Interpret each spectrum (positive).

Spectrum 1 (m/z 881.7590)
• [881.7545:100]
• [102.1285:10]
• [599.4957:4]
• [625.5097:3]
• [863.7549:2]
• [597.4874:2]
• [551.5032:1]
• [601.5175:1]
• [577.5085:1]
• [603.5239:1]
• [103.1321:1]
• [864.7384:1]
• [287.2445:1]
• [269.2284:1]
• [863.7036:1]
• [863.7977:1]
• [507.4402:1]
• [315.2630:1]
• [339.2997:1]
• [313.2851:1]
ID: Tentative composition C57H101O6+. This ion alone may not settle the call. It comes off at 10.3 min.

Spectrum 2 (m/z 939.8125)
• [939.8065:100] (precursor)
• [854.7245:33] (C54H96NO6+ (C5H11N lost))
• [577.5079:6] (C39H65N2O+)
• [879.6817:5]
• [922.7746:4]
• [857.7429:3] (C57H97N2O3+ (C2H10O3 lost))
• [593.5388:2] (C40H69N2O+)
• [59.0626:2]
• [895.7408:2]
• [641.5504:1] (C42H73O4+)
• [591.5186:1]
• [591.5457:1]
• [642.5549:1]
• [578.5134:1]
• [903.6935:1]
• [651.5504:1]
• [651.5132:1]
• [578.5444:1]
• [577.5332:1]
ID: Tentative composition C59H107N2O6+. This ion alone may not settle the call. It comes off at 10.4 min.

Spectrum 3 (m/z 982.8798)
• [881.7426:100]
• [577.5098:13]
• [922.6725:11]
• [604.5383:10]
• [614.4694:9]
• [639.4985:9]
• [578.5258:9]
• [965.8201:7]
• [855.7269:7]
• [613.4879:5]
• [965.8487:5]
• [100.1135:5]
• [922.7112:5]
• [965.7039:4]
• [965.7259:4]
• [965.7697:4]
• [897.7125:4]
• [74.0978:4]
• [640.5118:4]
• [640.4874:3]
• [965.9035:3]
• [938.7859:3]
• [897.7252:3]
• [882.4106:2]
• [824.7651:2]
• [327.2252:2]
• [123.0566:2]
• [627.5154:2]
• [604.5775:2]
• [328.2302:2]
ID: Tentative composition C63H116NO6+. It comes off at 10.6 min.

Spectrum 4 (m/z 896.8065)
• [625.5189:100] (C41H69O4+)
• [639.5335:31] (C42H71O4+)
• [879.7406:13]
• [551.5342:12]
• [339.2914:11] (C24H37N+•)
• [611.4896:10] (C39H65NO4+•)
• [579.5264:10]
• [831.6597:7]
• [625.5798:6]
• [552.5156:6] (C38H66NO+)
• [575.5316:6]
• [552.4929:6]
• [613.5151:5] (C40H69O4+)
• [613.5438:5]
• [580.5624:5] (C37H74NO3+)
• [616.6270:4]
• [580.5294:4]
• [879.7965:4]
• [611.5259:3]
• [325.2684:3]
• [254.2837:3]
• [861.6914:2]
• [653.5752:2]
• [647.0840:2]
• [613.4836:2]
ID: Tentative composition C58H106NO5+. It comes off at 10.8 min.

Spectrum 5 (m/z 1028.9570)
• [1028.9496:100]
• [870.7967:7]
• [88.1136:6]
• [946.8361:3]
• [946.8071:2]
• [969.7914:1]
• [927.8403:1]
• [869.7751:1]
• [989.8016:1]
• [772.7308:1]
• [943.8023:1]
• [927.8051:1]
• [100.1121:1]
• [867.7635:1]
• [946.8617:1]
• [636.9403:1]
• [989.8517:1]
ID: Tentative composition C66H126NO6+. It comes off at 11.2 min.

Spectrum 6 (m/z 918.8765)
• [918.8764:100] (precursor)
• [645.6113:66]
• [619.6005:44] (C41H79O3+)
• [621.6158:41] (C41H81O3+)
• [901.8510:14] (C59H113O5+ (NH3 lost))
• [647.6310:14] (C43H83O3+)
• [589.5533:8] (C39H73O3+)
• [561.5252:7] (C37H69O3+)
• [617.5828:6] (C41H77O3+)
• [591.5668:6] (C39H75O3+)
• [673.6477:6] (C45H85O3+)
• [631.5599:5]
• [575.4997:4]
• [603.5302:4]
• [577.5151:3] (C37H69O4+)
• [659.5992:3]
• [593.5815:3] (C39H77O3+)
• [563.5346:3] (C37H71O3+)
• [633.5743:2]
• [565.5490:2]
• [549.4885:1]
ID: Ion formula C59H116NO5+; adduct and structure open. It comes off at 11.5 min.

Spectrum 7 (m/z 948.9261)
• [675.6622:100] (C45H87O3+)
• [948.9225:75] (precursor)
• [563.5380:21] (C37H71O3+)
• [649.6472:21] (C43H85O3+)
• [931.9025:14] (C61H119O5+ (NH3 lost))
• [647.6333:11] (C43H83O3+)
• [565.5541:9] (C37H73O3+)
• [663.6254:8] (C43H83O4+)
• [661.6097:5]
• [591.5676:3]
• [579.5305:2]
• [577.5201:2]
• [689.6390:2]
ID: Tentative composition C61H122NO5+. It comes off at 12.1 min.

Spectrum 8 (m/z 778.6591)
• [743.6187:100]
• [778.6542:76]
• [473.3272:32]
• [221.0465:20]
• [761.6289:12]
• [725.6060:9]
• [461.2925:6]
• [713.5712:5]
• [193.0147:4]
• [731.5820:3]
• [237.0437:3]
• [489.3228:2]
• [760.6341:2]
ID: Mass differences fit NH3 to 761.6289, H2O + NH3 to 743.6187. It comes off at 13.5 min.

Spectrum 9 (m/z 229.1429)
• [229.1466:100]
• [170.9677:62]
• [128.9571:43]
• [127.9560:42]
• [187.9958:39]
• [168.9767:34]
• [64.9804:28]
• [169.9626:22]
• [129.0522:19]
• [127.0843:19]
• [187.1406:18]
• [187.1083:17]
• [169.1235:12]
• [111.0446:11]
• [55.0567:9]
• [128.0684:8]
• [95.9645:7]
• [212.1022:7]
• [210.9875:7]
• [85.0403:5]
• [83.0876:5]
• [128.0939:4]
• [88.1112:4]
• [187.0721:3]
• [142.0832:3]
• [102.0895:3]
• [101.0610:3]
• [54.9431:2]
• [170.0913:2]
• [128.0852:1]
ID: By mass alone: 111.0446 C6H7O2+, 88.1112 C5H14N+. It comes off at 13.7 min.

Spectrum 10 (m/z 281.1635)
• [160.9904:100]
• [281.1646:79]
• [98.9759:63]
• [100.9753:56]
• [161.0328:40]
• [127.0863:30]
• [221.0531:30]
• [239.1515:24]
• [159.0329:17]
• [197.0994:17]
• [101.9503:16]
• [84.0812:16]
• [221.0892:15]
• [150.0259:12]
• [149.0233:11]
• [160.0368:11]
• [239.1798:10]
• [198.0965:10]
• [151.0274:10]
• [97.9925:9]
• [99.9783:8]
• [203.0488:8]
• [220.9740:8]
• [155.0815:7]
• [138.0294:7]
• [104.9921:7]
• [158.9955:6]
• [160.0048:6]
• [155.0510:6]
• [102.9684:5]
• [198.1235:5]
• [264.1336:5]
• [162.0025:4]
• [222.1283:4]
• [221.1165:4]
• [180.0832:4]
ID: Mass differences fit C2H2O to 239.1515. By mass alone: 84.0812 C5H10N+. It comes off at 14.8 min.

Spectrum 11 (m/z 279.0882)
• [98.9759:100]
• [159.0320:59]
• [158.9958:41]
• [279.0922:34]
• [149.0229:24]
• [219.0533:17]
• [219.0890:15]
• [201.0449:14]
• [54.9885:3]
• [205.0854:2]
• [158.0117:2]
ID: Likely metal adduct ion. It comes off at 15.9 min.

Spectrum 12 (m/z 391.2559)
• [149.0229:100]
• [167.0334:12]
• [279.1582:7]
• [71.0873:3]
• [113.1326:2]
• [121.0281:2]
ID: Candidate ion formulas, none certain: C22H35N2O4+ (87% of fragment height). It comes off at 16.7 min.

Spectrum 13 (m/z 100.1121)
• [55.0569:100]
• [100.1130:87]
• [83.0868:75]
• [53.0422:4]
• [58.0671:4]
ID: Ion formula C6H14N+; adduct and structure open. It comes off at 18.8 min.

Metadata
Source: Homo sapiens
Sample: material: plasma
Data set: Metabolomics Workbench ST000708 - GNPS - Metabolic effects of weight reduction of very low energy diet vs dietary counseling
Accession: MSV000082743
